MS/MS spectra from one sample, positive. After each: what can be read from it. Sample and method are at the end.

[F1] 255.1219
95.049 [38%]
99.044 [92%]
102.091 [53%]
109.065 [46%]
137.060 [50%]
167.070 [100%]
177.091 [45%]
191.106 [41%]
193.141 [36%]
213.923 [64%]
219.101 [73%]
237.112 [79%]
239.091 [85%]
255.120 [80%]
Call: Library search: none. No confident formula. Precursor loses H2O to 237.112, 2 H2O to 219.101, CH2O2 + H2O to 191.106, C6H10O4 to 109.065. Eluted at 111 s.

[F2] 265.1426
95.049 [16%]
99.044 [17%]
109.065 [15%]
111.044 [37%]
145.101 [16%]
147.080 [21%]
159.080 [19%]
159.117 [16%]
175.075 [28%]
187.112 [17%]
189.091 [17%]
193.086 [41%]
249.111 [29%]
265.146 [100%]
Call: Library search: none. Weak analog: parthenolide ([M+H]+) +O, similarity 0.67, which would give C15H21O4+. Candidate ion formulas, none certain: C15H21O4+ (score 0.89, explains 100%). Assuming C15H21O4+: assigned ions: 249.111 C14H17O4+, 193.086 C11H13O3+, 189.091 C12H13O2+, 187.112 C13H15O+, 175.075 C11H11O2+, 159.117 C12H15+, 159.080 C11H11O+, 147.080 C10H11O+, 145.101 C11H13+, 111.044 C6H7O2+, 109.065 C7H9O+, 99.044 C5H7O2+, 95.049 C6H7O+. Eluted at 120 s.

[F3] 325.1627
71.050 [2%] (C4H7O+)
95.049 [2%] (C6H7O+)
97.066 [2%] (C6H9O+)
99.044 [3%] (C5H7O2+)
109.065 [3%] (C7H9O+)
123.080 [2%]
125.061 [2%]
181.050 [5%]
191.085 [2%]
283.068 [3%]
289.146 [2%]
307.151 [16%] (C15H24NaO5+ (loss of H2O))
308.154 [4%]
325.161 [100%] (precursor)
Call: C15H26NaO6+; most likely C15H26O6 as [M+Na]+. No structure assigned. This scan alone may not settle the call. Confidence 0.86. Eluted at 116 s.

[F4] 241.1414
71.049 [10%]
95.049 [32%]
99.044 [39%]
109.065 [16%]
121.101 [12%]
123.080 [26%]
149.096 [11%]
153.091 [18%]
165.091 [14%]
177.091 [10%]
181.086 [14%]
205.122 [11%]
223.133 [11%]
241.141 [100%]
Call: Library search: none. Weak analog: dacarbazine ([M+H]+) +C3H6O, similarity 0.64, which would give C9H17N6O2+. Candidate ion formulas, none certain: C13H21O4+ (score 0.71, explains 88%). The first would be C13H20O4 as [M+H]+. Assuming C13H21O4+: assigned ions: 223.133 C13H19O3+, 205.122 C13H17O2+, 181.086 C10H13O3+, 177.091 C11H13O2+, 165.091 C10H13O2+, 109.065 C7H9O+, 99.044 C5H7O2+, 95.049 C6H7O+, 71.049 C4H7O+. Eluted at 106 s.

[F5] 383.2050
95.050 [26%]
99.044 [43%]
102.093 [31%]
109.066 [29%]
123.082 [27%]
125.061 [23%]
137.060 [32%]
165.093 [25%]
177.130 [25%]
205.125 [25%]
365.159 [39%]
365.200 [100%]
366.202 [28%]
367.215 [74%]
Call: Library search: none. No confident formula. By mass alone: 109.066 C7H9O+, 102.093 C5H12NO+, 95.050 C6H7O+. Eluted at 123 s.

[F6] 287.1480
107.049 [31%] (C7H7O+)
125.060 [4%] (C7H9O2+)
135.080 [15%]
163.075 [51%]
164.079 [7%]
167.070 [100%] (C9H11O3+)
168.073 [12%]
193.086 [7%] (C11H13O3+ (loss of C3H10O3))
195.102 [38%] (C11H15O3+ (loss of C3H8O3))
196.105 [6%]
211.096 [7%] (C11H15O4+ (loss of C3H8O2))
213.112 [34%] (C11H17O4+ (loss of C3H6O2))
214.115 [6%]
253.106 [8%] (C13H17O5+ (loss of CH6O))
Call: C14H23O6+; most likely C14H22O6 as [M+H]+. No structure assigned. Confidence 0.86. Eluted at 116 s.
Ranked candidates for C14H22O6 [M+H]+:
- COc1cc(CCCO)cc(OC)c1OC(CO)CO (14%)
- not listed (86%)

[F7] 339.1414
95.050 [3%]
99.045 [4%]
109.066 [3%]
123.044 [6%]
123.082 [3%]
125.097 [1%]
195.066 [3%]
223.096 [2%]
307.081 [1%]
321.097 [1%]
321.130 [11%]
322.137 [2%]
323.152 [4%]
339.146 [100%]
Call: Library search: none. No confident formula. Precursor loses H2O to 321.130. By mass alone: 109.066 C7H9O+, 99.045 C5H7O2+, 95.050 C6H7O+. Eluted at 107 s.

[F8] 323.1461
95.050 [4%] (C6H7O+)
99.044 [6%] (C5H7O2+)
109.065 [3%] (C7H9O+)
123.080 [3%]
149.096 [3%]
167.107 [3%] (C10H15O2+)
181.050 [4%] (C9H9O4+)
220.038 [4%]
232.070 [4%]
265.104 [3%] (C12H18NaO5+ (loss of C3H6O))
293.062 [7%]
305.140 [6%]
307.156 [9%]
323.145 [100%] (precursor)
Call: C15H24NaO6+; most likely C15H24O6 as [M+Na]+. No structure assigned. This scan alone may not settle the call. Confidence 0.77. Eluted at 118 s.

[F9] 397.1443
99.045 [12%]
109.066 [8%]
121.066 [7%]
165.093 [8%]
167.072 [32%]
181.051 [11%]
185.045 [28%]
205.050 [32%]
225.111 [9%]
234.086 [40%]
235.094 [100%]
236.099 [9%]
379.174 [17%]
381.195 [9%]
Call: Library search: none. No confident formula. Precursor loses C6H10O5 to 235.094. By mass alone: 121.066 C8H9O+. Eluted at 110 s.

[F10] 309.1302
71.050 [4%] (C4H7O+)
85.029 [4%] (C4H5O2+)
95.050 [4%] (C6H7O+)
99.044 [6%] (C5H7O2+)
109.066 [4%] (C7H9O+)
123.082 [4%]
135.082 [4%]
181.088 [4%]
211.076 [10%]
221.081 [8%] (C12H13O4+ (loss of C2H9NaO2))
249.146 [6%]
251.094 [4%]
291.124 [5%]
309.130 [100%] (precursor)
Call: The ion is C14H22NaO6+. Another ion of the same compound would help confirm this. Confidence 0.95. Eluted at 106 s.

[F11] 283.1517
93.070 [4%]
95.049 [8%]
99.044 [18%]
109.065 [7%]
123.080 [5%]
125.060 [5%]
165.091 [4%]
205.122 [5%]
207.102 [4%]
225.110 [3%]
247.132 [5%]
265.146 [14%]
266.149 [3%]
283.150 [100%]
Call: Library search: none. No confident formula. Precursor loses 2 H2O to 247.132. By mass alone: 93.070 C7H9+. Eluted at 109 s.

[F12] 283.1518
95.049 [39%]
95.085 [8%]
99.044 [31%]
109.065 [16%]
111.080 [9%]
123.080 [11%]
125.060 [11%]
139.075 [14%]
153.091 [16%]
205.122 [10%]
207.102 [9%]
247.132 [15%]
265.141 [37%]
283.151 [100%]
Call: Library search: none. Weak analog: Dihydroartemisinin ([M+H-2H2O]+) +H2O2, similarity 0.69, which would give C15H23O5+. Candidate ion formulas, none certain: C15H23O5+ (score 0.82, explains 96%); C13H24NaO5+ (score 0.08, explains 96%). Assuming C15H23O5+: peaks explained: 265.141 C15H21O4+, 247.132 C15H19O3+, 207.102 C12H15O3+, 205.122 C13H17O2+, 139.075 C8H11O2+, 125.060 C7H9O2+, 111.080 C7H11O+, 109.065 C7H9O+, 99.044 C5H7O2+, 95.085 C7H11+, 95.049 C6H7O+. Precursor loses H2O to 265.141, 2 H2O to 247.132. Eluted at 131 s.

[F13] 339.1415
95.049 [6%] (C6H7O+)
97.066 [4%] (C6H9O+)
99.044 [7%] (C5H7O2+)
109.065 [5%] (C7H9O+)
123.082 [4%]
135.082 [4%]
151.076 [5%] (C9H11O2+)
165.093 [4%]
181.052 [4%]
249.115 [4%]
321.135 [13%] (C17H21O6+ (loss of H2O))
321.172 [6%]
323.150 [4%]
339.146 [100%] (precursor)
Call: Tentative composition C17H23O7+. This spectrum alone may not be enough to confirm it. Confidence 0.63. Eluted at 119 s.

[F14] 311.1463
99.044 [17%] (C5H7O2+)
109.065 [10%] (C7H9O+)
123.080 [14%]
125.060 [8%] (C7H9O2+)
125.096 [9%]
127.112 [8%] (C8H15O+)
149.096 [8%]
151.039 [18%] (C8H7O3+)
189.128 [11%] (C13H17O+)
209.117 [10%] (C12H17O3+)
247.026 [8%]
249.146 [10%] (C13H22NaO3+ (loss of CH2O3))
293.140 [17%]
311.145 [100%] (precursor)
Call: C14H24NaO6+; most likely C14H24O6 as [M+Na]+. No structure assigned. This scan alone may not settle the call. Confidence 0.87. Eluted at 127 s.

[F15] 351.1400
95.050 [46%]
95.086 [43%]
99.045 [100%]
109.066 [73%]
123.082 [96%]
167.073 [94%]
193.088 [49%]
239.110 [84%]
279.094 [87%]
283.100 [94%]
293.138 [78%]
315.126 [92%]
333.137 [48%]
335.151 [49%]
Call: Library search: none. No confident formula. By mass alone: 109.066 C7H9O+, 99.045 C5H7O2+, 95.086 C7H11+, 95.050 C6H7O+. Eluted at 113 s.

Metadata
Sample origin: Homo sapiens
MS platform: Q Exactive
Preparation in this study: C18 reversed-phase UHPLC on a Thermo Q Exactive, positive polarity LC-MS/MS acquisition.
Method: C18 RP-UHPLC, positive mode, Q Exactive
Material: feces
Data set: ONR HumanStudy
Repository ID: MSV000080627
